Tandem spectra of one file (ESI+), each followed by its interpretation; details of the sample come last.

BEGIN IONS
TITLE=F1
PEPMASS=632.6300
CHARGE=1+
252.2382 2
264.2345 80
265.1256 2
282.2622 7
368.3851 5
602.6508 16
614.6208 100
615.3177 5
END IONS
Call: A weak lead: Cer 42:1;O2, C42H83NO3, [M+H-H2O]+. A better scan would help confirm this. (p = 0.54). RT 60.7 min.
Annotated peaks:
  368.3851: C24H50NO+
  614.6208: C42H80NO+ (H2O lost)

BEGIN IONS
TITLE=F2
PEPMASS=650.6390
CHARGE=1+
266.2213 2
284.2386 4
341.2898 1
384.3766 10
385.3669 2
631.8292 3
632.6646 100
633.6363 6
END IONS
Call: Tentative composition C42H84NO3+. A better scan would help confirm this. RT 60.7 min.

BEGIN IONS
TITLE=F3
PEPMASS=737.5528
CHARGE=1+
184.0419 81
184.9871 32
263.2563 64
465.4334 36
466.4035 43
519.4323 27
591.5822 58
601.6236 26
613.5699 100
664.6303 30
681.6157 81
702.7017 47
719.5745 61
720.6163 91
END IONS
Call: Tentative composition C42H78N2O6P+. A better scan would help confirm this. RT 60.8 min.

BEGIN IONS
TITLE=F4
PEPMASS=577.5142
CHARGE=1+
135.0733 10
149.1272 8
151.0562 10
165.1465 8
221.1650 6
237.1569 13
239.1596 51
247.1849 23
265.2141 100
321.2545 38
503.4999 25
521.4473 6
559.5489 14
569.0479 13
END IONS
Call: Tentative composition C37H69O4+. RT 60.8 min.

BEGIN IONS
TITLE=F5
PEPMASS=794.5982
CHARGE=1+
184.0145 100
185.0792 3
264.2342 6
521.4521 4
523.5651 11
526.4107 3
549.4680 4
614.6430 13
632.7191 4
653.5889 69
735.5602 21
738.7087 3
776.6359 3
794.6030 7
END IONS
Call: Tentative composition C44H86NNaO7P+. RT 60.9 min.

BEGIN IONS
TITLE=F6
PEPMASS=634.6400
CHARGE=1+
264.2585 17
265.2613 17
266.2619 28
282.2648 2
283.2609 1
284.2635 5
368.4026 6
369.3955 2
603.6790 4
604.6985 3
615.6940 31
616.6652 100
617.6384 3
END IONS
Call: Likely inorganic or metal-containing ion. A better scan would help confirm this. (p = 0.78). RT 60.9 min.

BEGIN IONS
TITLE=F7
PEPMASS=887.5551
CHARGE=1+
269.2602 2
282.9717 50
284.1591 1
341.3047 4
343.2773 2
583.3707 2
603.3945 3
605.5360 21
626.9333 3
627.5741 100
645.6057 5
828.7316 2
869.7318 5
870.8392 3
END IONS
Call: Composition C45H85NaO13P+; not identified further. A better scan would help confirm this. RT 61.0 min.

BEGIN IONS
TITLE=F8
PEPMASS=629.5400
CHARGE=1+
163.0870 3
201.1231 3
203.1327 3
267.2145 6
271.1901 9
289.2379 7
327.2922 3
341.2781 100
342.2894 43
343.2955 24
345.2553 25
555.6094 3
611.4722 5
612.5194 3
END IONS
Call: Candidate ion formulas, none certain: C36H73N2O6+ (score 0.15, explains 51%). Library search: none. RT 61.0 min.

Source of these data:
Organism or sample type: Homo sapiens
Instrument: LTQ Orbitrap Velos
Preparation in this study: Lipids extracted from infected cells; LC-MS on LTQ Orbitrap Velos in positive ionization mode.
Study design: Lipidomics of human 2B4 cells mock-infected or infected with icSARS-CoV or the icSARS-CoV delta ORF6 mutant at MOI 5. Cells were harvested over a time course from 0 to 72 h post-infection, with replicates per group.
Dose: MOI 5
Method: lipidomics, positive ionization, LTQ Orbitrap Velos
Time: 36 h post-infection
Strain: 2B4
Material: cells
Treatment: mock infection
Data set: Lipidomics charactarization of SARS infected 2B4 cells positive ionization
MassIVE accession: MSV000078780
